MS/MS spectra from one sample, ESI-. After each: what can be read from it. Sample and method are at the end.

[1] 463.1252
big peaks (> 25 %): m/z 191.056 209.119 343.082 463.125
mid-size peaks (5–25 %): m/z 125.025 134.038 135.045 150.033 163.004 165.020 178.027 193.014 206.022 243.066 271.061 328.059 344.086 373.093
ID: [M-H]- of C22H24O11; a weak lead is COc1ccc(C2CC(=O)c3c(O)cc(O)c(C4OC(CO)C(O)C(O)C4O)c3O2)cc1O or something close to it. Energy setting: 27.5.
Peak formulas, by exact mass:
125.025 C6H5O3-
135.045 C8H7O2-
165.020 C8H5O4-
191.056 C7H11O6-
193.014 C9H5O5-
209.119 C12H17O3-
243.066 C14H11O4-
271.061 C15H11O5-
343.082 C18H15O7-
373.093 C19H17O8- (C3H6O3 lost)
463.125 C22H23O11- (precursor)
Possible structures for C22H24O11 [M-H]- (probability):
0.09 COc1ccc(C2CC(=O)c3c(O)cc(O)c(C4OC(CO)C(O)C(O)C4O)c3O2)cc1O
0.08 COc1ccc(C2CC(=O)c3c(cc(O)c(C4OC(CO)C(O)C(O)C4O)c3O)O2)cc1O
0.83 none of these

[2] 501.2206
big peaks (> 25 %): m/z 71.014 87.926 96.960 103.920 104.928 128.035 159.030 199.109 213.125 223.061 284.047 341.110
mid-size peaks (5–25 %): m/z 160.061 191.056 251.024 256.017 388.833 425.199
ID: Small ions: 159.030 C6H7O5-, 128.035 C5H6NO3-, 71.014 C3H3O2-. Energy setting: 27.5.

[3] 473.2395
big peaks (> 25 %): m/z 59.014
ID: Ion formula probably C23H37O10-. Energy setting: 27.5.
Peak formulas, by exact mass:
59.014 C2H3O2-

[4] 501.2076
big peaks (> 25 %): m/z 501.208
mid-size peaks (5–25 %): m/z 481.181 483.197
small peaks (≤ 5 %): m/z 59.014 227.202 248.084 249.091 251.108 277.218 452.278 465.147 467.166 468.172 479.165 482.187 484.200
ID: Ion C34H29O4-, likely [M-H]- of C34H30O4; structure open. Energy setting: 27.5.

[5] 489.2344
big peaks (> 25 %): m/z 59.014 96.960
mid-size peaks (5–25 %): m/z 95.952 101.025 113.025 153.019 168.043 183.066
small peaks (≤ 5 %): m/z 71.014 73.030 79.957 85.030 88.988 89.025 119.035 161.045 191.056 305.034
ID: Ion formula probably C23H37O11-. Energy setting: 27.5.
Peak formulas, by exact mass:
59.014 C2H3O2-
71.014 C3H3O2-
101.025 C4H5O3-
113.025 C5H5O3-
153.019 C7H5O4-
161.045 C6H9O5-
183.066 C9H11O4-

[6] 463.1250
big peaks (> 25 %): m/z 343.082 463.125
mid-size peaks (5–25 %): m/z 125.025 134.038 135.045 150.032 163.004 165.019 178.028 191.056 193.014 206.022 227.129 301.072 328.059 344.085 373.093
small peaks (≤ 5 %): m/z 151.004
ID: [M-H]- of C22H24O11; a weak lead is COc1ccc(C2CC(=O)c3c(O)cc(O)c(C4OC(CO)C(O)C(O)C4O)c3O2)cc1O or something close to it. Energy setting: 27.5.
Peak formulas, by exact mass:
125.025 C6H5O3-
135.045 C8H7O2-
165.019 C8H5O4-
191.056 C7H11O6-
193.014 C9H5O5-
301.072 C16H13O6-
343.082 C18H15O7-
373.093 C19H17O8- (C3H6O3 lost)
463.125 C22H23O11- (precursor)
Possible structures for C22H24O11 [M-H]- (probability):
0.09 COc1ccc(C2CC(=O)c3c(O)cc(O)c(C4OC(CO)C(O)C(O)C4O)c3O2)cc1O
0.08 COc1ccc(C2CC(=O)c3c(cc(O)c(C4OC(CO)C(O)C(O)C4O)c3O)O2)cc1O
0.83 none of these

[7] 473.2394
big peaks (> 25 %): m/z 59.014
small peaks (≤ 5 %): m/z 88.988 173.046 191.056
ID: Ion formula probably C23H37O10-. Energy setting: 27.5.
Peak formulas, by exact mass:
59.014 C2H3O2-

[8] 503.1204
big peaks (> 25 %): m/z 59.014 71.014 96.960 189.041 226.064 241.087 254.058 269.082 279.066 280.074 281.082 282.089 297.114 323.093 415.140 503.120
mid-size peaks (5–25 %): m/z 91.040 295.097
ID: Ion formula probably C24H23O12-. Energy setting: 27.5.
Peak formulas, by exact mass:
59.014 C2H3O2-
71.014 C3H3O2-
91.040 C3H7O3-
189.041 C7H9O6-
226.064 C14H10O3-•
241.087 C15H13O3-
254.058 C15H10O4-•
269.082 C16H13O4-
279.066 C17H11O4-
280.074 C17H12O4-•
281.082 C17H13O4-
295.097 C18H15O4-
297.114 C18H17O4-
323.093 C19H15O5-
415.140 C22H23O8- (C2O4 lost)
503.120 C24H23O12- (precursor)

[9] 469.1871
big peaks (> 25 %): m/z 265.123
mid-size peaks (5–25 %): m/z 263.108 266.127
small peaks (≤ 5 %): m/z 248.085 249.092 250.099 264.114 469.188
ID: Ion C26H29O8-, likely [M-H]- of C26H30O8; structure open. Energy setting: 27.5.
Peak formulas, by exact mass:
263.108 C18H15O2-
265.123 C18H17O2-
469.188 C26H29O8- (precursor)

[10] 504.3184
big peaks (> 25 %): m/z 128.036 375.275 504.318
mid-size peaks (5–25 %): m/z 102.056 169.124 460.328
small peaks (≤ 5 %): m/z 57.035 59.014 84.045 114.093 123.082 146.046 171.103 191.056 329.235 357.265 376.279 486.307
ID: Ion formula probably C25H46NO9-. Energy setting: 27.5.
Peak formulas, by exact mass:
57.035 C3H5O-
59.014 C2H3O2-
84.045 C4H6NO-
102.056 C4H8NO2-
114.093 C6H12NO-
128.036 C5H6NO3-
146.046 C5H8NO4-
169.124 C10H17O2-
171.103 C9H15O3-
191.056 C7H11O6-
329.235 C18H33O5-
357.265 C20H37O5-
375.275 C20H39O6-
460.328 C24H46NO7- (CO2 lost)
504.318 C25H46NO9- (precursor)

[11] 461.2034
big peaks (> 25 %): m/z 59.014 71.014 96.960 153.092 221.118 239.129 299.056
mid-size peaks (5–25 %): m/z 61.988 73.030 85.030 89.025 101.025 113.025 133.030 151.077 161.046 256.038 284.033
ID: Composition C21H33O11-; not identified further. Energy setting: 27.5.
Peak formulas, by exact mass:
59.014 C2H3O2-
71.014 C3H3O2-
73.030 C3H5O2-
85.030 C4H5O2-
89.025 C3H5O3-
101.025 C4H5O3-
113.025 C5H5O3-
133.030 C8H5O2-
151.077 C9H11O2-
153.092 C9H13O2-
161.046 C6H9O5-
221.118 C13H17O3-
239.129 C13H19O4-

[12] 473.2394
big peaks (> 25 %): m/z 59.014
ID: Ion formula probably C23H37O10-. Energy setting: 27.5.
Peak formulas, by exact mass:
59.014 C2H3O2-

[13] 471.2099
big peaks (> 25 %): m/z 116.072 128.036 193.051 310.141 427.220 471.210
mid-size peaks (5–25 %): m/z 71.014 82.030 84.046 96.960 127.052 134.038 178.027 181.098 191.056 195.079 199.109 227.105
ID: Losses from the precursor: CO2 to 427.220. Small ions: 128.036 C5H6NO3-, 127.052 C5H7N2O2-, 116.072 C5H10NO2-, 84.046 C4H6NO-, 82.030 C4H4NO-, 71.014 C3H3O2-. Ranked ion formulas (unconfirmed): C20H31N4O9-, score 0.23. Energy setting: 27.5.

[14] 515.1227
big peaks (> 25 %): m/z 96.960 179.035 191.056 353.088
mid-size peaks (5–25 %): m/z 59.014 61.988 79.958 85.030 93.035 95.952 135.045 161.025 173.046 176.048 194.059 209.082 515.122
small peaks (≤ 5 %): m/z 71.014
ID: Ranked ion formulas (unconfirmed): C22H27O12S-, score 0.82. Top candidate: [M-H]- of C22H28O12S. If C22H27O12S-: fragment formulas: 353.088 C16H17O9-, 209.082 C11H13O4-, 191.056 C7H11O6-, 179.035 C9H7O4-, 173.046 C7H9O5-, 161.025 C9H5O3-, 135.045 C8H7O2-, 96.960 HO4S-, 93.035 C6H5O-, 85.030 C4H5O2-, 71.014 C3H3O2-, 59.014 C2H3O2-. Energy setting: 27.5.

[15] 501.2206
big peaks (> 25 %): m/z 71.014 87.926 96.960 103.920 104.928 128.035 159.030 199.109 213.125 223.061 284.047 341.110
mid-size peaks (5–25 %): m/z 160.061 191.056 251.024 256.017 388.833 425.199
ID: Small ions: 159.030 C6H7O5-, 128.035 C5H6NO3-, 71.014 C3H3O2-. Energy setting: 27.5.

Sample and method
Species named by the depositors: Juncus setchuensis
MS platform: Q Exactive
Title: Reference metabolome of Juncus setchuensis, several tissues, redundant spectra removed
